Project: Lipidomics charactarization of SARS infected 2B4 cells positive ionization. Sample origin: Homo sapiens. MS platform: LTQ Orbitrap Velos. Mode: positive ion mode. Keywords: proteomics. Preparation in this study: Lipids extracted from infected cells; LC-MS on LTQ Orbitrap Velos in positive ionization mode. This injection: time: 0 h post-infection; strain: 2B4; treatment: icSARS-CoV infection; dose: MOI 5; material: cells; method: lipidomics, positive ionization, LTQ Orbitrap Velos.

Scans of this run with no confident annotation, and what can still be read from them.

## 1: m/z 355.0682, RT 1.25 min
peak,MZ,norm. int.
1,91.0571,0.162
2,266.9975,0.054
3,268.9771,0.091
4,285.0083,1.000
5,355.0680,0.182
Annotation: Likely siloxane background ion.

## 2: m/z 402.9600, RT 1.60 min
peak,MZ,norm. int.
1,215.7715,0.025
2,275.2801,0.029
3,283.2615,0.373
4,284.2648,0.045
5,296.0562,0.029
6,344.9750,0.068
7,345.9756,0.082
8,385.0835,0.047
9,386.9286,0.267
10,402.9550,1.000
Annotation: Likely inorganic or metal-containing ion. A better scan would help confirm this.

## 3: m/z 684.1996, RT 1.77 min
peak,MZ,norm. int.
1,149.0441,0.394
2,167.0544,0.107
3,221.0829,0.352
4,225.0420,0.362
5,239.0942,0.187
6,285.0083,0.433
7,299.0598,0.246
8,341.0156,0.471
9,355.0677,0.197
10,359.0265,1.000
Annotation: Likely siloxane background ion.

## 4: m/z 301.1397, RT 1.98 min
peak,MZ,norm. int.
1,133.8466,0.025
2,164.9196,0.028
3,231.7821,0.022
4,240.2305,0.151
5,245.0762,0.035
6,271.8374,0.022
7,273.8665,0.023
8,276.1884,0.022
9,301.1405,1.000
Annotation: Ion formula probably C16H22NaO4+.

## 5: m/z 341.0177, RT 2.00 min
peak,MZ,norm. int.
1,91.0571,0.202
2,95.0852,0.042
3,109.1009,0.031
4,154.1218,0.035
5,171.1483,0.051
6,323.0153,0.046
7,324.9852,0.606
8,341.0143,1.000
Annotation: Small ions: 109.1009 C8H13+, 95.0852 C7H11+. No formula scored well. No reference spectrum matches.

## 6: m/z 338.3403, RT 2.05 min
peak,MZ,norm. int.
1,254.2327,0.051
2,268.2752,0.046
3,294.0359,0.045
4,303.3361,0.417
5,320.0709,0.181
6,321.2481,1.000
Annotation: The ion is C22H44NO+. A better scan would help confirm this. Some main peaks are unassigned, so the spectrum may be mixed.

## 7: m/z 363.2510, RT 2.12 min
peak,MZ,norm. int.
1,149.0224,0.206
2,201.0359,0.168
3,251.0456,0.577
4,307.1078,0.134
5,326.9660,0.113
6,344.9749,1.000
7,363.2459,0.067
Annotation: Ion formula probably C22H35O4+. Some main peaks are unassigned, so the spectrum may be mixed.

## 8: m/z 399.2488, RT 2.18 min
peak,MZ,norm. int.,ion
1,98.9836,0.131,H4O4P+
2,101.0957,0.179,C6H13O+
3,111.0446,0.072,C6H7O2+
4,119.0849,0.212,C9H11+
5,124.9993,0.089,C2H6O4P+
6,143.0095,0.183,C2H8O5P+
7,199.0722,1.000,C6H16O5P+
8,213.0536,0.267,
9,299.1606,0.155,C12H28O6P+ (loss of C6H12O)
10,332.2159,0.052,
Annotation: Tentatively Tri(butoxyethyl)phosphate, CCCCOCCOP(=O)(OCCOCCCC)OCCOCCCC (C18H39O7P, [M+H]+).
Possible structures for C18H39O7P [M+H]+ (probability): Tri(butoxyethyl)phosphate, CCCCOCCOP(=O)(OCCOCCCC)OCCOCCCC, p=0.61; tris[1-(2-methylpropoxy)ethyl] phosphate, CC(C)COC(C)OP(=O)(OC(C)OCC(C)C)OC(C)OCC(C)C, p=0.05; tris[2-(2-methylpropoxy)ethyl] phosphate, CC(C)COCCOP(=O)(OCCOCC(C)C)OCCOCC(C)C, p=0.03; not listed, p=0.31

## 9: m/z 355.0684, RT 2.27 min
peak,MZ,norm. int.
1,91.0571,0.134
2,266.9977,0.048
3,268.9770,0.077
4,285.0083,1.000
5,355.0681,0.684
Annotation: Likely siloxane background ion.

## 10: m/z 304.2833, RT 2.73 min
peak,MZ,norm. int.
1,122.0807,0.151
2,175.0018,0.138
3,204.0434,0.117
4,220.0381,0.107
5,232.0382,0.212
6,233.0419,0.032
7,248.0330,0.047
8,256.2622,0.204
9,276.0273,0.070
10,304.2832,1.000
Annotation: The ion is C17H38NO3+. A better scan would help confirm this.

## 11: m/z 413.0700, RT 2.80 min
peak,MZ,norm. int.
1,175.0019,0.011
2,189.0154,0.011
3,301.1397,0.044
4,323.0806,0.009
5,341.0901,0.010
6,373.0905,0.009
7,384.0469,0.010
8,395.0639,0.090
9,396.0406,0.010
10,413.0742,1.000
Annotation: No formula scored well. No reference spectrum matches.

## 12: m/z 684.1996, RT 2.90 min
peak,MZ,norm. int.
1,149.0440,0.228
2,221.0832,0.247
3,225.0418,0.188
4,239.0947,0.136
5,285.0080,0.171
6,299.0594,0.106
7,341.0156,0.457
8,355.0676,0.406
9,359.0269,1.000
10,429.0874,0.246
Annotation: Likely siloxane background ion.

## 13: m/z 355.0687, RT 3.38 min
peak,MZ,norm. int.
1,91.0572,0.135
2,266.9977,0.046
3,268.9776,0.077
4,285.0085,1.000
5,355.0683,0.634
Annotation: Likely siloxane background ion.

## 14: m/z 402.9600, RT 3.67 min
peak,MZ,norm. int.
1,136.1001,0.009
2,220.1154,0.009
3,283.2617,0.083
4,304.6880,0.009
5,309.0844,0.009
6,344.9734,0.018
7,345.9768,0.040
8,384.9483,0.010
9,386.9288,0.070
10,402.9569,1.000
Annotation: Likely inorganic or metal-containing ion.

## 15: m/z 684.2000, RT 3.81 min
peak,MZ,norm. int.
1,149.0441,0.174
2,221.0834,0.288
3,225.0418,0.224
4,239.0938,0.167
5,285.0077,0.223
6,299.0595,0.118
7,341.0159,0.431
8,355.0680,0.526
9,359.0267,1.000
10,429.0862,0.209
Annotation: Likely siloxane background ion.

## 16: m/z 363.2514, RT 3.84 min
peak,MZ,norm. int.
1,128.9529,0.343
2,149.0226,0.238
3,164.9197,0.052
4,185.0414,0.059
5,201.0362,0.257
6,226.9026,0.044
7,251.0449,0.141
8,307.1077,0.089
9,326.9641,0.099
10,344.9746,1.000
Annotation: Ion formula probably C22H35O4+.

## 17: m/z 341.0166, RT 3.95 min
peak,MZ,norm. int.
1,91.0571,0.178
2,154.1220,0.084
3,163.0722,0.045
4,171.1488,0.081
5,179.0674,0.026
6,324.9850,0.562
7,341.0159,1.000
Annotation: Likely inorganic or metal-containing ion. A better scan would help confirm this.

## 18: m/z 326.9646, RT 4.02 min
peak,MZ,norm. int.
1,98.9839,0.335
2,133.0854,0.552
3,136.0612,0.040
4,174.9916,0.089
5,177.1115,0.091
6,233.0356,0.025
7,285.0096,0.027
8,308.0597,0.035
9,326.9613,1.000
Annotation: No formula scored well. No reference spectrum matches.

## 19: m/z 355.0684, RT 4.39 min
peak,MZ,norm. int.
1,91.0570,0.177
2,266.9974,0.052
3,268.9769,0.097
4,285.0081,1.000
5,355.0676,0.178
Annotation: Likely siloxane background ion.

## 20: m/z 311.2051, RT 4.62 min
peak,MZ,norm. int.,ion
1,95.0849,0.085,C7H11+
2,97.1007,0.067,C7H13+
3,103.0750,0.221,C5H11O2+
4,109.1005,0.064,C8H13+
5,117.0899,0.105,C6H13O2+ (loss of C8H18O5)
6,133.0852,1.000,C6H13O3+ (loss of C8H18O4)
7,147.1007,0.238,C7H15O3+ (loss of C7H16O4)
8,165.0899,0.186,C10H13O2+ (loss of C4H18O5)
9,177.1107,0.087,C8H17O4+ (loss of C6H14O3)
10,294.9928,0.109,
Annotation: Ion C14H31O7+, likely [M+H]+ of C14H30O7; structure open. Likely class: Organooxygen compounds.
Possible structures for C14H30O7 [M+H]+ (probability): COCCOCCOCCOCCOCCOCCOC, p=0.24; OCCCOCCOCCOCCOCCOCCCO, p=0.06; CC(O)COC(C)COCCOCCOCCOCCO (in silico), p=0.03; CC(O)COCCOCCOCCOCCOCC(C)O (in silico), p=0.03; not listed, p=0.64

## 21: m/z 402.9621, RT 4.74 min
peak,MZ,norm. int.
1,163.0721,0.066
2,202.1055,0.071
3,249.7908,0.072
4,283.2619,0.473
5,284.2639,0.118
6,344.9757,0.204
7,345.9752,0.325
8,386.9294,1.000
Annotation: Likely inorganic or metal-containing ion. A better scan would help confirm this.

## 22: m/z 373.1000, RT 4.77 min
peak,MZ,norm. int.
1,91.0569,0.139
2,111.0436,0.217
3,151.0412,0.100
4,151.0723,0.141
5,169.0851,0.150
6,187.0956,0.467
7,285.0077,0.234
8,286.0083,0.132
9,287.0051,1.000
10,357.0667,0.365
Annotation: Small ions: 111.0436 C6H7O2+. No formula scored well. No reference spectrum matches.

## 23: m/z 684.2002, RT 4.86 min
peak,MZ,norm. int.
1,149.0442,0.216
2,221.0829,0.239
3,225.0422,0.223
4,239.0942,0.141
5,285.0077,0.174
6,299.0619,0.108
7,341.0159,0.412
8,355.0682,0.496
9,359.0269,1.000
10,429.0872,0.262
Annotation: Likely siloxane background ion.

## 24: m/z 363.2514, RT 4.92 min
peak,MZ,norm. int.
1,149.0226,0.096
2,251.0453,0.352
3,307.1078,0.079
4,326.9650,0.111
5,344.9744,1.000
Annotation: Ion formula probably C22H35O4+. Some main peaks are unassigned, so the spectrum may be mixed.

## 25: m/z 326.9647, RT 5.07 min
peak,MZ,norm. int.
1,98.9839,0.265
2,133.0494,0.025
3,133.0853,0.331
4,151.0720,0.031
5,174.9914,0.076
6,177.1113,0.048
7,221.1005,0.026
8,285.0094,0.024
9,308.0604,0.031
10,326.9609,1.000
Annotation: Likely inorganic or metal-containing ion. A better scan would help confirm this.

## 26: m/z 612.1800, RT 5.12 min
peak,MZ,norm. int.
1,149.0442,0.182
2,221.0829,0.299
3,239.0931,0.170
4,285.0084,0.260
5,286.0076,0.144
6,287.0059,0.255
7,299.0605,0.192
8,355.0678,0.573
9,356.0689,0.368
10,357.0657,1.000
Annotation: Likely siloxane background ion. A better scan would help confirm this.

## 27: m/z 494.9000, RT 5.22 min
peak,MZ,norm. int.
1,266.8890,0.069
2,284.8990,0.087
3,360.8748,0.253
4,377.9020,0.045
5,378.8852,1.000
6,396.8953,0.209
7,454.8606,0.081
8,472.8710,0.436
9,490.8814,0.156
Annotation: Likely inorganic or metal-containing ion.

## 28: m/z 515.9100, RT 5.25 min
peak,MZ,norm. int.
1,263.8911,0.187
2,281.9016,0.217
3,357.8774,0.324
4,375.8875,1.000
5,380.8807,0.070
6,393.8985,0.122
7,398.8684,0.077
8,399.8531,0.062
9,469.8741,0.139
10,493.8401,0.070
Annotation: Likely inorganic or metal-containing ion.

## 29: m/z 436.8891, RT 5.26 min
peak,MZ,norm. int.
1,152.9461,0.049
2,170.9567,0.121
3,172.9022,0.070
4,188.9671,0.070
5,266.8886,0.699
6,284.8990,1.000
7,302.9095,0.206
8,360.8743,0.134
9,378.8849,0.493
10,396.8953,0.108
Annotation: Likely inorganic or metal-containing ion.

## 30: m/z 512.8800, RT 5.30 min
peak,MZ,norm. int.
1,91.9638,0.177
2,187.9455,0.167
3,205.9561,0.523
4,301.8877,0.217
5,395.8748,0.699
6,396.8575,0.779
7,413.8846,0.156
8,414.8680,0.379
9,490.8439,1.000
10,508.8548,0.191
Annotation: Likely inorganic or metal-containing ion.
